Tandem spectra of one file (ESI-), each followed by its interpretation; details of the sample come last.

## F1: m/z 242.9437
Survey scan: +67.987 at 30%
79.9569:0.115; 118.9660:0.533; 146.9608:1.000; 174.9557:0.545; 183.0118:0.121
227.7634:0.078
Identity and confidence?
Likely inorganic or metal-containing ion. This scan alone may not settle the call. Estimated probability 0.78. tR 8.3 min. Energy setting: 35.

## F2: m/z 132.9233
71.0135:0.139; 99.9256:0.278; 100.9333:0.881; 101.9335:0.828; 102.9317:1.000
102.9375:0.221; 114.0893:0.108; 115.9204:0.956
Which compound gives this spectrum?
Likely inorganic or metal-containing ion. Estimated probability 0.80. tR 8.3 min. Energy setting: 35.

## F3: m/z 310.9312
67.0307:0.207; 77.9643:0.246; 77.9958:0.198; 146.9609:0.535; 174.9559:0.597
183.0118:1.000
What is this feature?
Likely inorganic or metal-containing ion. Estimated probability 0.80. The spectrum may be mixed. tR 8.3 min. Energy setting: 35.

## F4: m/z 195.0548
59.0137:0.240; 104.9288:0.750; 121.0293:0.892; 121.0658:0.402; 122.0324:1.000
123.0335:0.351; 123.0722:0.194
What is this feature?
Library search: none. No formula scored well. The spectrum may be mixed. tR 8.3 min. Energy setting: 35.

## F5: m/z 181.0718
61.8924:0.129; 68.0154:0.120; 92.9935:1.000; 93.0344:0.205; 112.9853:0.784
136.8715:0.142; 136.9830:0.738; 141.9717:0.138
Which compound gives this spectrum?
Best ion formula, uncertain: C6H13O6-. Much of the strong signal is not assigned to this ion. The spectrum may be mixed. tR 8.3 min. Energy setting: 35.

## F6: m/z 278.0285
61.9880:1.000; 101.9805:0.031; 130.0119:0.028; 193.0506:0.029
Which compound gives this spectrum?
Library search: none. Candidate ion formulas, none certain: C5H13NO10P- (62% of fragment height). The spectrum may be mixed. tR 8.3 min. Energy setting: 35.

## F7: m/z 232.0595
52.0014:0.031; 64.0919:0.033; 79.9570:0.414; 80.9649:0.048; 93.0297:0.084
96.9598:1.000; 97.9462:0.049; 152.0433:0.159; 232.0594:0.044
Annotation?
Likely inorganic or metal-containing ion. Estimated probability 0.80. The spectrum may be mixed. tR 8.3 min. Energy setting: 35.

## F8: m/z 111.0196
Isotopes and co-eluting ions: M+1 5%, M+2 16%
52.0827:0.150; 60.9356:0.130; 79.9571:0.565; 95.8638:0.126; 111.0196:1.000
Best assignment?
Likely inorganic or metal-containing ion. Estimated probability 0.65. tR 8.4 min. Energy setting: 35.

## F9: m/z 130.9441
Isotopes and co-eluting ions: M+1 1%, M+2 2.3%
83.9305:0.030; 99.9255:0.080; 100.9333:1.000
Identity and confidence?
Likely inorganic or metal-containing ion. Estimated probability 0.80. tR 8.4 min. Energy setting: 35.

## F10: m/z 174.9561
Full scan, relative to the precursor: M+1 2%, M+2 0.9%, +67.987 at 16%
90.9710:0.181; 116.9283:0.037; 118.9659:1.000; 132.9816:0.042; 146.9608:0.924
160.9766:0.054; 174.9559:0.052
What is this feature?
Reads as calcium adduct ion (CaC3H3O6-). Estimated probability 0.89. tR 8.4 min. Energy setting: 35.

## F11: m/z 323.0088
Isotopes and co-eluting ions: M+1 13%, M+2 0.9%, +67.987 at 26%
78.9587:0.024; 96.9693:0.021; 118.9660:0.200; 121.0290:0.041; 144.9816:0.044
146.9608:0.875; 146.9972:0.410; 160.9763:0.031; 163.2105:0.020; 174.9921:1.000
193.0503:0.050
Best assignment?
Likely inorganic or metal-containing ion. This scan alone may not settle the call. Estimated probability 0.78. tR 8.4 min. Energy setting: 35.

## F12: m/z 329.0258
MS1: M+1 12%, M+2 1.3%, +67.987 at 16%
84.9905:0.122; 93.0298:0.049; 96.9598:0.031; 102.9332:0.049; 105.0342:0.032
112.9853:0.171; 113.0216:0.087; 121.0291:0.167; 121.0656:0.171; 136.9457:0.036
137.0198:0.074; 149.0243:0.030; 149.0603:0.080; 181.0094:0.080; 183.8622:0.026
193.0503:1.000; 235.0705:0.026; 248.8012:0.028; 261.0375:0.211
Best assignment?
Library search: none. Candidate ion formulas, none certain: C11H9N2O10- (52% of fragment height). tR 8.4 min. Energy setting: 35.

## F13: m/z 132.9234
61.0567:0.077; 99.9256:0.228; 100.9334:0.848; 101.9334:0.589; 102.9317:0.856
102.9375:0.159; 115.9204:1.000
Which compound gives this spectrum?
Likely inorganic or metal-containing ion. Estimated probability 0.80. tR 8.4 min. Energy setting: 35.

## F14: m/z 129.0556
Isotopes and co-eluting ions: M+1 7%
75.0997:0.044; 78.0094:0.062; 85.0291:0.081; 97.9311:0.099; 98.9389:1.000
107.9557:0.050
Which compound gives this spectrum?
Best ion formula, uncertain: C6H9O3-. This scan alone may not settle the call. Much of the strong signal is not assigned to this ion. tR 8.4 min. Energy setting: 35.

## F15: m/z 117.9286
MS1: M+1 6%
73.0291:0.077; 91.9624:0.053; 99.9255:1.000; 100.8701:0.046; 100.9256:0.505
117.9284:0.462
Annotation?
Likely inorganic or metal-containing ion. Estimated probability 0.80. tR 8.4 min. Energy setting: 35.

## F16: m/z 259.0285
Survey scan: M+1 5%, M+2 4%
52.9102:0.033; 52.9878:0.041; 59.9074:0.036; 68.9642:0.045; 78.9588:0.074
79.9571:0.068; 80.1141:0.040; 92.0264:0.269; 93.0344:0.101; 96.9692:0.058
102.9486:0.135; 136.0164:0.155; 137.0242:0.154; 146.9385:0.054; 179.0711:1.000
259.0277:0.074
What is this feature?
Likely propyl 4-hydroxybenzoate sulfate, CCCOC(=O)c1ccc(OS(=O)(=O)O)cc1 (C10H12O6S, [M-H]-). Class: Benzene and substituted derivatives. Estimated probability 0.75. tR 8.4 min. Energy setting: 35.
Peak formulas, by exact mass: 92.0264 C6H4O-•; 93.0344 C6H5O-; 136.0164 C7H4O3-•; 137.0242 C7H5O3-; 179.0711 C10H11O3- from *Oc1ccc(C(=O)OCCC)cc1; 259.0277 precursor
Chance of each structure for C10H12O6S [M-H]-: propyl 4-hydroxybenzoate sulfate, CCCOC(=O)c1ccc(OS(=O)(=O)O)cc1, p=0.75; something else, p=0.25

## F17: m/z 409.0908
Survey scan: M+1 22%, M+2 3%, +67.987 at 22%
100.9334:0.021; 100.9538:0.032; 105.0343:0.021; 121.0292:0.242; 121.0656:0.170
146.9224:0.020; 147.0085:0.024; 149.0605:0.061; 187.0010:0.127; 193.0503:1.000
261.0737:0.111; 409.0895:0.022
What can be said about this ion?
C20H18NaO8-; most likely C20H20O8 as [M+Na-2H]-. No structure assigned. This ion alone may not settle the call. Estimated probability 0.80. tR 8.4 min. Energy setting: 35.
Peak formulas, by exact mass: 121.0292 C7H5O2-; 121.0656 C8H9O-; 149.0605 C9H9O2-; 193.0503 C10H9O4-; 261.0737 C12H14NaO5-; 409.0895 precursor

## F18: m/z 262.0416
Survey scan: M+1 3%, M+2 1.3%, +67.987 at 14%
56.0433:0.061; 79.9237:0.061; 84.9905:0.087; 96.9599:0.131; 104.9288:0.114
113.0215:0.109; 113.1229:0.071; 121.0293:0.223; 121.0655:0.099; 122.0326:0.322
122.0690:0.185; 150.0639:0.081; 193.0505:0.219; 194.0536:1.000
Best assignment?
Likely inorganic or metal-containing ion. This scan alone may not settle the call. Estimated probability 0.78. tR 8.4 min. Energy setting: 35.

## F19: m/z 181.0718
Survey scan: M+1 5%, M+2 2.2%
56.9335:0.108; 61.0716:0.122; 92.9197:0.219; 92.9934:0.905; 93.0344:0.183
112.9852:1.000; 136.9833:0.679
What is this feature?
Best ion formula, uncertain: C6H13O6-. Much of the strong signal is not assigned to this ion. tR 8.4 min. Energy setting: 35.

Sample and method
Organism: Homo sapiens
Instrument: Thermo Fusion Tribrid Orbitrap
Material: colon biopsy
Treatment: none (non-IBD control)
Clinical group: non-IBD control
Sample metadata: chromatography: Reversed phase; ACQUITY UPLC CSH C18 (100 x 1 mm, 1.7 um); factor: Control; sample source: Biopsy
Study: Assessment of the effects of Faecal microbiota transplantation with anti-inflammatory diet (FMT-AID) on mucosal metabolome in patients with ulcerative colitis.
